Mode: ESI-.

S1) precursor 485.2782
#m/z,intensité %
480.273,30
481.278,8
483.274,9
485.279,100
The ion is C22H45O9S-. This scan alone may not settle the call.

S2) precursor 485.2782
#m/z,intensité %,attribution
79.957,16,
95.952,3,
96.960,100,HO4S-
122.976,6,C2H3O4S-
485.278,96,C22H45O9S- (precursor)
Tentatively C12-alkyl-5-ethoxy-sulfate, CCCCCCCCCCCCOCCOCCOCCOCCOCCOS(=O)(=O)O or a related isomer (C22H46O9S, [M-H]-). Likely class: Organic sulfuric acids and derivatives.
Chance of each structure for C22H46O9S [M-H]-: C12-alkyl-5-ethoxy-sulfate, CCCCCCCCCCCCOCCOCCOCCOCCOCCOS(=O)(=O)O: 51% | something else: 49%

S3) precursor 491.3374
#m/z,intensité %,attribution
59.014,43,C2H3O2-
159.066,83,C7H11O4-
299.238,26,C21H31O-
459.312,100,C28H43O5- (CH4O lost)
Best ion formula, uncertain: C29H47O6-.
